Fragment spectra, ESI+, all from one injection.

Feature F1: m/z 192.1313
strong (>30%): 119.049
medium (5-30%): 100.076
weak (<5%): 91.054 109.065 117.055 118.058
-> Ion formula probably C9H19O4+. What was isolated is the M+1 isotope of that ion. RT 426 s.

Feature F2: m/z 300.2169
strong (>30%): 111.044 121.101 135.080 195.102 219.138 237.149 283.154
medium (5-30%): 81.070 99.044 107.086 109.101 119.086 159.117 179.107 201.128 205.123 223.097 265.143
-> Ion C16H30NO4+, likely [M+NH4]+ of C16H26O4; structure open. RT 427 s.
Peaks:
  81.070 C6H9+
  99.044 C5H7O2+
  107.086 C8H11+
  109.101 C8H13+
  111.044 C6H7O2+
  119.086 C9H11+
  121.101 C9H13+
  135.080 C9H11O+
  159.117 C12H15+
  201.128 C14H17O+
  205.123 C13H17O2+
  219.138 C14H19O2+
  237.149 C14H21O3+

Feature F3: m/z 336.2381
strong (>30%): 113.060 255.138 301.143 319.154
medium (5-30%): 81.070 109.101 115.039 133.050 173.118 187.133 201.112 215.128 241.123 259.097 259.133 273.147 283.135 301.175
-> Ion formula probably C16H34NO6+. A better scan would help confirm this. Some main peaks are unassigned, so the spectrum may be mixed. RT 427 s.

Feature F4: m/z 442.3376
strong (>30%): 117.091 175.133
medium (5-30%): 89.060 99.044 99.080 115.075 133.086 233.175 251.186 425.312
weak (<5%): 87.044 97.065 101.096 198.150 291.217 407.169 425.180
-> [M+NH4]+ of C21H44O8, probably PPG (7), CC(O)COC(C)COC(C)COC(C)COC(C)COC(C)COC(C)CO. RT 428 s.
Ranked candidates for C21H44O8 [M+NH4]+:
  PPG (7), CC(O)COC(C)COC(C)COC(C)COC(C)COC(C)COC(C)CO (0.73)
  CC(O)COCC(C)OCC(C)OCC(C)OCC(C)OCC(C)OCC(C)O (0.04)
  something else (0.23)
Peaks:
  89.060 C4H9O2+ (piece *COC(C)CO)
  99.044 C5H7O2+
  99.080 C6H11O+
  115.075 C6H11O2+
  117.091 C6H13O2+
  133.086 C6H13O3+
  175.133 C9H19O3+
  233.175 C12H25O4+
  251.186 C12H27O5+
  425.312 C21H45O8+

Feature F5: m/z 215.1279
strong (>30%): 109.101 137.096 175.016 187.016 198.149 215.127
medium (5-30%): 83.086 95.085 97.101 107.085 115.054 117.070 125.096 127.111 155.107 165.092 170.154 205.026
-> Ion C11H19O4+, likely [M+H]+ of C11H18O4; structure open. RT 429 s.
Peaks:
  83.086 C6H11+
  95.085 C7H11+
  97.101 C7H13+
  107.085 C8H11+
  109.101 C8H13+
  115.054 C9H7+
  117.070 C9H9+
  125.096 C8H13O+
  127.111 C8H15O+
  137.096 C9H13O+
  155.107 C9H15O2+
  165.092 C10H13O2+
  215.127 C11H19O4+ (precursor)

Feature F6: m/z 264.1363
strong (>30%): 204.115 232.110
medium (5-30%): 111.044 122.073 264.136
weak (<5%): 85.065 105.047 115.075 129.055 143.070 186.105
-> Ion formula probably C12H23ClNO3+. RT 430 s.
Peaks:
  111.044 C6H7O2+
  122.073 C5H13ClN+
  204.115 C10H19ClNO+
  232.110 C11H19ClNO2+
  264.136 C12H23ClNO3+ (precursor)

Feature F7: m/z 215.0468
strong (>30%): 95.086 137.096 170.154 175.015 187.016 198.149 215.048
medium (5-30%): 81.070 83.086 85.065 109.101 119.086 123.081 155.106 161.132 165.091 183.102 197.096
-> The ion is C9H12O4P+. A better scan would help confirm this. RT 431 s.

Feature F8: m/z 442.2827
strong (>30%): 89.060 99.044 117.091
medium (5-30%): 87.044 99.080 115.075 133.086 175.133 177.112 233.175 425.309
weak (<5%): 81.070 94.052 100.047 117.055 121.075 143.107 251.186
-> Small ions: 133.086 C6H13O3+, 117.091 C6H13O2+, 115.075 C6H11O2+, 99.080 C6H11O+, 99.044 C5H7O2+, 89.060 C4H9O2+, 87.044 C4H7O2+. RT 432 s.

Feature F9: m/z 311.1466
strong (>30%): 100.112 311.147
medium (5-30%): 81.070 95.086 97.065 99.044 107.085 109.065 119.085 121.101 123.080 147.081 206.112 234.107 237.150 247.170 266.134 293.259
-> Ion formula probably C14H24NaO6+. Another ion of the same compound would help confirm this. RT 433 s.
Peaks:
  81.070 C6H9+
  95.086 C7H11+
  97.065 C6H9O+
  99.044 C5H7O2+
  107.085 C8H11+
  109.065 C7H9O+
  119.085 C9H11+
  121.101 C9H13+
  123.080 C8H11O+
  147.081 C10H11O+
  237.150 C14H21O3+
  311.147 C14H24NaO6+ (precursor)

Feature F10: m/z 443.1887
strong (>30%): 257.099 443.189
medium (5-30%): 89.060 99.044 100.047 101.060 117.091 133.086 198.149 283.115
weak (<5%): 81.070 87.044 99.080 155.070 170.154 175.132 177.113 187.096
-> Ion C19H32NaO10+, likely [M+Na]+ of C19H32O10; structure open. RT 434 s.
Peaks:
  81.070 C6H9+
  87.044 C4H7O2+
  89.060 C4H9O2+
  99.044 C5H7O2+
  99.080 C6H11O+
  101.060 C5H9O2+
  117.091 C6H13O2+
  133.086 C6H13O3+
  155.070 C8H11O3+
  175.132 C9H19O3+
  177.113 C8H17O4+
  187.096 C9H15O4+
  257.099 C10H18NaO6+
  283.115 C12H20NaO6+
  443.189 C19H32NaO10+ (precursor)

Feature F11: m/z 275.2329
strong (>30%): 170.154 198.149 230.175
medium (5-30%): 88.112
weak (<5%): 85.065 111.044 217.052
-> Ion formula probably C14H31N2O3+. RT 435 s.
Ranked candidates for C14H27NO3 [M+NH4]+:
  7-(heptylamino)-7-oxoheptanoic acid, CCCCCCCNC(=O)CCCCCC(=O)O (0.42)
  8-(hexylamino)-8-oxooctanoic acid, CCCCCCNC(=O)CCCCCCC(=O)O (0.07)
  something else (0.51)
Peaks:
  88.112 C5H14N+
  170.154 C10H20NO+
  198.149 C11H20NO2+
  230.175 C12H24NO3+

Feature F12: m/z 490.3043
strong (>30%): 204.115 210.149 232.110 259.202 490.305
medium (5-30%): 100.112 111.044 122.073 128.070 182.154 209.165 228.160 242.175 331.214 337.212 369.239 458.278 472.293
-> Candidate ion formulas, none certain: C28H41N3NaO3+ 0.17. Mass differences fit H2O to 472.293, CH4O to 458.278. Small ions: 128.070 C6H10NO2+, 111.044 C6H7O2+, 100.112 C6H14N+. RT 438 s.

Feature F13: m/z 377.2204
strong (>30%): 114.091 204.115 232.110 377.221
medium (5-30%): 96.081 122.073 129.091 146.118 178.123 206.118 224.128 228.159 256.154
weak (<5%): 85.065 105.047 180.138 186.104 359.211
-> Candidate ion formulas, none certain: C17H34N2O5P+ 0.50; C18H34ClN2O4+ 0.09. Small ions: 146.118 C7H16NO2+, 129.091 C7H13O2+, 114.091 C6H12NO+, 96.081 C6H10N+. RT 439 s.

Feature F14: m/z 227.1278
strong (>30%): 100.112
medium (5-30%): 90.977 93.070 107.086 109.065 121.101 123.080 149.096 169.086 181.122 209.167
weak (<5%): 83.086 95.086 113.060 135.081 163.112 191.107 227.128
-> Ion C12H19O4+, likely [M+H]+ of C12H18O4; structure open. Some main peaks are unassigned, so the spectrum may be mixed. RT 442 s.

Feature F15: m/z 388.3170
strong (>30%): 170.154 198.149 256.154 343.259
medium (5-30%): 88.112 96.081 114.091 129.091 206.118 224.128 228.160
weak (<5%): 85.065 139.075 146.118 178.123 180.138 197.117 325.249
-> Ion formula probably C20H42N3O4+. RT 442 s.
Peaks:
  88.112 C5H14N+
  96.081 C6H10N+
  114.091 C6H12NO+
  129.091 C7H13O2+
  170.154 C10H20NO+
  198.149 C11H20NO2+
  206.118 C12H16NO2+
  228.160 C12H22NO3+
  343.259 C18H35N2O4+

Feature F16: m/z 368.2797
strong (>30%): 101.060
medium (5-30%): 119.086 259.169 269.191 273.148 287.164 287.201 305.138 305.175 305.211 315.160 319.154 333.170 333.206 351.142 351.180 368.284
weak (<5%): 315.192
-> Ion C21H38NO4+, likely [M+NH4]+ of C21H34O4; structure open. RT 443 s.
Peaks:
  101.060 C5H9O2+
  119.086 C9H11+
  269.191 C19H25O+
  287.201 C19H27O2+
  305.211 C19H29O3+
  368.284 C21H38NO4+ (precursor)

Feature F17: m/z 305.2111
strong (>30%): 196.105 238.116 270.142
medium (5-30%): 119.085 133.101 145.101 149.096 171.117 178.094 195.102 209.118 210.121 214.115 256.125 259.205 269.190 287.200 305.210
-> Ion C19H29O3+, likely [M+H]+ of C19H28O3; structure open. Some main peaks are unassigned, so the spectrum may be mixed. RT 444 s.

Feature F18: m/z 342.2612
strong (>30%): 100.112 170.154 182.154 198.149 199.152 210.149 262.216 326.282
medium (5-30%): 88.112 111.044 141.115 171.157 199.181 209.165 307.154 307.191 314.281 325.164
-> Small ions: 111.044 C6H7O2+, 100.112 C6H14N+, 88.112 C5H14N+. RT 446 s.

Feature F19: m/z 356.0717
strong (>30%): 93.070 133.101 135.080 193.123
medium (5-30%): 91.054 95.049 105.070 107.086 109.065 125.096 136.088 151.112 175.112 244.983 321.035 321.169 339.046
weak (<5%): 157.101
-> Candidate ion formulas, none certain: C16H19ClNO4S+ 0.35. Mass differences fit NH3 to 339.046, H2O + NH3 to 321.035. Small ions: 151.112 C10H15O+, 135.080 C9H11O+, 133.101 C10H13+, 125.096 C8H13O+, 109.065 C7H9O+, 107.086 C8H11+, 105.070 C8H9+, 95.049 C6H7O+, 93.070 C7H9+, 91.054 C7H7+. RT 451 s.

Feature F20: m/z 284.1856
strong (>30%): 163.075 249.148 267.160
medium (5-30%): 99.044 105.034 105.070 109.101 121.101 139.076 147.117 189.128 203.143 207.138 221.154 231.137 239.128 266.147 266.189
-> Ion C15H26NO4+, likely [M+NH4]+ of C15H22O4; structure open. RT 453 s.
Peaks:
  99.044 C5H7O2+
  105.034 C7H5O+
  105.070 C8H9+
  109.101 C8H13+
  121.101 C9H13+
  139.076 C8H11O2+
  147.117 C11H15+
  189.128 C13H17O+
  203.143 C14H19O+
  207.138 C13H19O2+
  221.154 C14H21O2+
  231.137 C15H19O2+
  239.128 C13H19O4+
  249.148 C15H21O3+
  267.160 C15H23O4+

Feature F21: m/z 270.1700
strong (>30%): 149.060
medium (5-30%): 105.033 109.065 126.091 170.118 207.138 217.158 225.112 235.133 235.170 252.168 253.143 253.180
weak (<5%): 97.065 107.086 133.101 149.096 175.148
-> Ion C14H24NO4+, likely [M+NH4]+ of C14H20O4; structure open. Some main peaks are unassigned, so the spectrum may be mixed. RT 454 s.

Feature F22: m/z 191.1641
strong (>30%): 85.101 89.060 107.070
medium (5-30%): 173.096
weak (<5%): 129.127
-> [M+H]+ of C10H22O3; best candidate, uncertain: 2-[2-(Hexyloxy)ethoxy]ethanol, CCCCCCOCCOCCO. RT 455 s.
Ranked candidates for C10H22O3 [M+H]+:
  2-[2-(Hexyloxy)ethoxy]ethanol, CCCCCCOCCOCCO (0.52)
  2-[2-(4-methylpentoxy)ethoxy]ethanol, CC(C)CCCOCCOCCO (0.03)
  something else (0.45)
Peaks:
  85.101 C6H13+
  89.060 C4H9O2+
  107.070 C4H11O3+

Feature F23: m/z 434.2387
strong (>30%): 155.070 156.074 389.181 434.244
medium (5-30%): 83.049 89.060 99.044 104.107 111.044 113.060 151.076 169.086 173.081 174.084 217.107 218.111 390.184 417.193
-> Ion formula probably C20H36NO9+. RT 456 s.
Peaks:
  83.049 C5H7O+
  89.060 C4H9O2+
  99.044 C5H7O2+
  111.044 C6H7O2+
  113.060 C6H9O2+
  151.076 C9H11O2+
  155.070 C8H11O3+
  169.086 C9H13O3+
  173.081 C8H13O4+
  217.107 C10H17O5+
  389.181 C18H29O9+
  434.244 C20H36NO9+ (precursor)

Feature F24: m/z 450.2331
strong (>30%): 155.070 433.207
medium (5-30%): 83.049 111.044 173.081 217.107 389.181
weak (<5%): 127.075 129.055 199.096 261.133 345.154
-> [M+NH4]+ of C20H32O10, probably 1,4,7,14,17,20-hexaoxacyclohexacosane-8,13,21,26-tetrone, O=C1CCCCC(=O)OCCOCCOC(=O)CCCCC(=O)OCCOCCO1. Likely class: Carboxylic acids and derivatives. RT 457 s.
Ranked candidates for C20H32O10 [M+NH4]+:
  1,4,7,14,17,20-hexaoxacyclohexacosane-8,13,21,26-tetrone, O=C1CCCCC(=O)OCCOCCOC(=O)CCCCC(=O)OCCOCCO1 (0.73)
  something else (0.27)
Peaks:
  83.049 C5H7O+
  111.044 C6H7O2+
  155.070 C8H11O3+
  173.081 C8H13O4+
  217.107 C10H17O5+
  389.181 C18H29O9+
  433.207 C20H33O10+

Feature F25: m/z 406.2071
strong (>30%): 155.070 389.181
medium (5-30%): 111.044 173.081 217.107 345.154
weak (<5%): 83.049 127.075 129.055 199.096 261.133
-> [M+NH4]+ of C18H28O9; best candidate, uncertain: 1,4,7,14,17-pentaoxacyclotricosane-8,13,18,23-tetrone, O=C1CCCCC(=O)OCCOC(=O)CCCCC(=O)OCCOCCO1. RT 459 s.
Ranked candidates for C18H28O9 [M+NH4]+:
  1,4,7,14,17-pentaoxacyclotricosane-8,13,18,23-tetrone, O=C1CCCCC(=O)OCCOC(=O)CCCCC(=O)OCCOCCO1 (0.64)
  something else (0.36)
Peaks:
  83.049 C5H7O+
  111.044 C6H7O2+
  155.070 C8H11O3+
  173.081 C8H13O4+
  217.107 C10H17O5+
  345.154 C16H25O8+
  389.181 C18H29O9+

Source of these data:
Source given for the study: environmental samples
Acquired on: Q Exactive
Sample: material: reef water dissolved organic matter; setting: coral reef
Study: Moorea2021 Diel PearlJam Recharge
